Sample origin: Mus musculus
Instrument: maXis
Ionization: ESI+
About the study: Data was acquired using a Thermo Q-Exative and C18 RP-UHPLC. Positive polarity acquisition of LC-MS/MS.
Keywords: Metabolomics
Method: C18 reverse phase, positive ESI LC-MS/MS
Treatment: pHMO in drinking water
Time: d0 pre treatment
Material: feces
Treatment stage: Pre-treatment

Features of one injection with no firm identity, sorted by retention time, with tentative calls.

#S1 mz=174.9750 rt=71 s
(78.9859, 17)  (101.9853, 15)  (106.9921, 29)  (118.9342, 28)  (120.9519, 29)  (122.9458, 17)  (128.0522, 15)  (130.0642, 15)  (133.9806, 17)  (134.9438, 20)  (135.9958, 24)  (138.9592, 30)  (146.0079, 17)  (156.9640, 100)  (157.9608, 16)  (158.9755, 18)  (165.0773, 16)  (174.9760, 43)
Likely inorganic or metal-containing ion. Confidence 0.65.

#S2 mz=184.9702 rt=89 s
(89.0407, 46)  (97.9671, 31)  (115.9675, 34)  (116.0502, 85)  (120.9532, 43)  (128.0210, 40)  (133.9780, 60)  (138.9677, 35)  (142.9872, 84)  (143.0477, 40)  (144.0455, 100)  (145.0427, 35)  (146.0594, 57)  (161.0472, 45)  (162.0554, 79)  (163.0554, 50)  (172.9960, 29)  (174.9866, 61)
Unknown.

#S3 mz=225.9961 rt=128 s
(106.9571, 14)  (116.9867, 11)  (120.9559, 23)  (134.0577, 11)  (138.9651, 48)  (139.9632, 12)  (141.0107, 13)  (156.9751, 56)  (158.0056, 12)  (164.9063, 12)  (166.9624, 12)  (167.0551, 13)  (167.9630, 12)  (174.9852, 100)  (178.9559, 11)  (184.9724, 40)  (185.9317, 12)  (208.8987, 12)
Likely inorganic or metal-containing ion. Confidence 0.65.

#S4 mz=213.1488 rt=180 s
(79.0562, 25)  (84.9621, 10)  (91.0555, 28)(C7H7+)  (92.9037, 10)  (93.0702, 32)(C7H9+)  (94.0743, 14)  (95.0525, 10)  (105.0687, 21)  (107.0858, 44)(C8H11+)  (110.1007, 10)  (123.0789, 11)  (126.9409, 10)  (133.1008, 17)(C10H13+ (C2H8O3 lost))  (133.9784, 13)  (135.0537, 12)  (135.1166, 100)(C10H15+ (C2H6O3 lost))  (136.1201, 17)  (153.1333, 10)
Likely formula C12H20O3 ([M+H]+, ion C12H21O3+). Confidence 0.72.

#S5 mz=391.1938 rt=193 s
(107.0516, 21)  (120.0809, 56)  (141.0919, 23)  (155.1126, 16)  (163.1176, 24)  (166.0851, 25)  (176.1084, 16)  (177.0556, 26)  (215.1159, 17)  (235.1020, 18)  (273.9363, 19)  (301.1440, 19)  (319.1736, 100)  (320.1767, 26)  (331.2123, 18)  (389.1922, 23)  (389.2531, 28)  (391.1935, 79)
Fragments with one fitting formula: 141.0919 C8H13O2+, 120.0809 C8H10N+. Often a marker: 120.0809 (phenylalanine immonium); isomers are possible.

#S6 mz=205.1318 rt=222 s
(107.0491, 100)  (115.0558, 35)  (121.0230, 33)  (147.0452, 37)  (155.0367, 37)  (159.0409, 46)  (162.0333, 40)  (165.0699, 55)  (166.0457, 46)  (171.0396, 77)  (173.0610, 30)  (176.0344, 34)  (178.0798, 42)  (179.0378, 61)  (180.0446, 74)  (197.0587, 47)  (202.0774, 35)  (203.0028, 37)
No confident match or formula.

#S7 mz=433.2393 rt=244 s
(84.0813, 4)  (95.0862, 4)  (111.0434, 3)  (152.1041, 3)  (160.0836, 3)  (189.0481, 4)  (204.0991, 3)  (218.0354, 3)  (274.1631, 3)  (304.1811, 3)  (343.8999, 4)  (351.1832, 7)  (359.0960, 3)  (361.2194, 100)(C16H34NaO7+ (C3H4O2 lost))  (362.2252, 16)  (362.2792, 6)  (375.2364, 4)(C17H36NaO7+ (C2H2O2 lost))  (433.2412, 69)(precursor)
Tentative composition C19H38NaO9+. This scan alone may not settle the call. Confidence 0.55.
Chance of each structure for C19H38O9 [M+Na]+: 0.10 CCCCOCCOCCOCCOCCOCCOCCOCCC(=O)O | 0.90 none of these

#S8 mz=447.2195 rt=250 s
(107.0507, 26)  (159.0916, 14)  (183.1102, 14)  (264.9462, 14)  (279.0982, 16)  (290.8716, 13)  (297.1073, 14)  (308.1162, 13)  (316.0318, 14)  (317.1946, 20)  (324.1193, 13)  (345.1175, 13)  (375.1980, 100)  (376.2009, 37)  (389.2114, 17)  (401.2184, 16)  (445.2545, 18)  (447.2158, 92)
Fragments with one fitting formula: 159.0916 C10H11N2+.
